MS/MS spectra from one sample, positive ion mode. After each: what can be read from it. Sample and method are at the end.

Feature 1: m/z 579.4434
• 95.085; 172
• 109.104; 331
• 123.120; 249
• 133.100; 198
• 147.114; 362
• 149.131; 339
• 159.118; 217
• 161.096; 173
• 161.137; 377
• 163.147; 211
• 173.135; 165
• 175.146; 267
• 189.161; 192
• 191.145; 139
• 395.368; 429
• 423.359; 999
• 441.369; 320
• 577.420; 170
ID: Tentative composition C38H59O4+. This scan alone may not settle the call. RT = 15.3 min

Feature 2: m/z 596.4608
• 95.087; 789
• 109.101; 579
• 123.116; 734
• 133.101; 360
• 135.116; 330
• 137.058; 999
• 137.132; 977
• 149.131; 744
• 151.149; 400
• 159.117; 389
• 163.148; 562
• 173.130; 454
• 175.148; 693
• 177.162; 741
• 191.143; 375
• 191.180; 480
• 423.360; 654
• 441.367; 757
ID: By mass alone: 151.149 C11H19+, 95.087 C7H11+. RT = 15.3 min

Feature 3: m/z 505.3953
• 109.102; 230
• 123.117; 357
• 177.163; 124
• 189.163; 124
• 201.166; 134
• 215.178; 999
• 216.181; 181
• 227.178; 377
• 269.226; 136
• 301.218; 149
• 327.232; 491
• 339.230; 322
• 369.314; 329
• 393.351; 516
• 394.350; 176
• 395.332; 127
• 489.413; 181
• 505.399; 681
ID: By mass alone: 109.102 C8H13+. RT = 15.3 min

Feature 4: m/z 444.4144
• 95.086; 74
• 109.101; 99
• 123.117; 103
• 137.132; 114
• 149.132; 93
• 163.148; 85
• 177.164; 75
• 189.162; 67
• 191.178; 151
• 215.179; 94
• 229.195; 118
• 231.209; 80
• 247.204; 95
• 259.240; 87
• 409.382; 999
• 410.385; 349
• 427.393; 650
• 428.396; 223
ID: C30H54NO+; most likely C30H50O as [M+NH4]+. No structure assigned. This scan alone may not settle the call. RT = 15.3 min

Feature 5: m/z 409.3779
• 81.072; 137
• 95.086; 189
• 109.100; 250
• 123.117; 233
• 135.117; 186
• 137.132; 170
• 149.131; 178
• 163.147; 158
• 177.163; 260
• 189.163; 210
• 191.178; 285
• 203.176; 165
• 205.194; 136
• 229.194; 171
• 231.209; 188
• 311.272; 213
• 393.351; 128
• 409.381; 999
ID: Tentative composition C30H49+. This scan alone may not settle the call. RT = 15.3 min

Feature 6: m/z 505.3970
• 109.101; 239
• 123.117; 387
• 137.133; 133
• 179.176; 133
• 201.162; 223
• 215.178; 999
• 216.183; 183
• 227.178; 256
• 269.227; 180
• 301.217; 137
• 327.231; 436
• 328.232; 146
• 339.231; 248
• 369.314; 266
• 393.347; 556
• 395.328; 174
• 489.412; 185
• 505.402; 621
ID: Formula candidates: C30H53N2O4+, score 0.14. By mass alone: 137.133 C10H17+. RT = 15.3 min

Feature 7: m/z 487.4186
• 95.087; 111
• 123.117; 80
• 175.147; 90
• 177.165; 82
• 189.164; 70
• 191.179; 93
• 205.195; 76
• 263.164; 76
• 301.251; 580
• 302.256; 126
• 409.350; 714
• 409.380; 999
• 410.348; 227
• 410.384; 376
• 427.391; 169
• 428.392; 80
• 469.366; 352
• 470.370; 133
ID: By mass alone: 95.087 C7H11+. RT = 15.3 min

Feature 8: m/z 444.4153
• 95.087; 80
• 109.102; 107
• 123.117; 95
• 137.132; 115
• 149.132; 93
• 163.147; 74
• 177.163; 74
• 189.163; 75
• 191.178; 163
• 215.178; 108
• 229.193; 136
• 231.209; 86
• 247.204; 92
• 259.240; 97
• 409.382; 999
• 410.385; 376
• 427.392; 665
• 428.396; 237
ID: C30H54NO+; most likely C30H50O as [M+NH4]+. No structure assigned. This scan alone may not settle the call. RT = 15.3 min

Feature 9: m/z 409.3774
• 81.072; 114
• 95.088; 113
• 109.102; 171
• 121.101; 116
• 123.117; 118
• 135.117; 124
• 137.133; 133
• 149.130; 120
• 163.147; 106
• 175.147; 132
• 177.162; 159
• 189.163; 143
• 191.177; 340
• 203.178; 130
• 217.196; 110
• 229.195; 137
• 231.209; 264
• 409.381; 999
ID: Tentative composition C30H49+. This scan alone may not settle the call. RT = 15.3 min

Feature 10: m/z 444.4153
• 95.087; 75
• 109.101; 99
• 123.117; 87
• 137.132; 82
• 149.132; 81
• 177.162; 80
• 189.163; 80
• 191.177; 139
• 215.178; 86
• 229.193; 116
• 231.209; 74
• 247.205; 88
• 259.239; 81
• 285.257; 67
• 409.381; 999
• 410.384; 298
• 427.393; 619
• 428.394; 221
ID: Fragments: 427.393 C30H51O+, 409.381 C30H49+, 229.193 C17H25+. C30H54NO+; most likely C30H50O as [M+NH4]+. No structure assigned. RT = 15.3 min

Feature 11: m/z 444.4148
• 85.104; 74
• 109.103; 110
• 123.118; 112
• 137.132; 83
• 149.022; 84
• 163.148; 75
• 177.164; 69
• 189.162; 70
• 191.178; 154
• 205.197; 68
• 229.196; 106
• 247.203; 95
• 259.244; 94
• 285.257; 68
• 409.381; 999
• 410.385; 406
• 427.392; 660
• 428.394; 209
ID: C30H54NO+; most likely C30H50O as [M+NH4]+. No structure assigned. This scan alone may not settle the call. RT = 15.4 min

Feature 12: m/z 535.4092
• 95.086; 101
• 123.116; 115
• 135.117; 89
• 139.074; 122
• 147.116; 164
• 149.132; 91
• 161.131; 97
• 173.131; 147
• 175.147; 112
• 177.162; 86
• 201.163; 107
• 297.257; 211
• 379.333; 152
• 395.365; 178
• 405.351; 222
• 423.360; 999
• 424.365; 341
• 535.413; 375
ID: Formula candidates: C31H55N2O5+, score 0.58; C36H55O3+, score 0.39. If right, neutral C31H54N2O5, [M+H]+. By mass alone: 95.086 C7H11+. RT = 15.4 min

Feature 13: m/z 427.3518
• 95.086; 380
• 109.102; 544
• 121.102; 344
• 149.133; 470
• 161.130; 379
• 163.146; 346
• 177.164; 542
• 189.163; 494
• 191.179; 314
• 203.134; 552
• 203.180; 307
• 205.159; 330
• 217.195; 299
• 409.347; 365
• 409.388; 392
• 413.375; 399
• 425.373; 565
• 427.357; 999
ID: Tentative composition C29H47O2+. This scan alone may not settle the call. RT = 15.5 min

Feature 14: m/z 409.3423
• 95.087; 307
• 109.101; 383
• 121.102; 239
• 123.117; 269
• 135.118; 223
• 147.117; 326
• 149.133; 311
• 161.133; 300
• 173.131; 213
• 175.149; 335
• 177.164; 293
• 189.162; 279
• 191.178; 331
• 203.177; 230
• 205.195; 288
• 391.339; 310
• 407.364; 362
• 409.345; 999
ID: Tentative composition C29H45O+. This scan alone may not settle the call. RT = 15.5 min

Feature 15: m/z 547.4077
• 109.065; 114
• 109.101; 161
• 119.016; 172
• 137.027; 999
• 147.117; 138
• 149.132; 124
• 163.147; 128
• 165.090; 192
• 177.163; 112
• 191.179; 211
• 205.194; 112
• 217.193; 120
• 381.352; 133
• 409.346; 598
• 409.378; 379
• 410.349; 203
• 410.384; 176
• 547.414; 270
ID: No annotation. RT = 15.5 min

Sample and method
Source given for the study: eudicotyledons
Acquired on: Maxis II q-TOF
Study design: Untargeted LC-MS/MS profiling of various Euphorbia species and plant parts (stems, trunks, pools) with QC and solvent blank runs. The design compares species, with no intervention.
Preparation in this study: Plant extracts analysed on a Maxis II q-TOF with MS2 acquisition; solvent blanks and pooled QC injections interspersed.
Title: Various plant parts
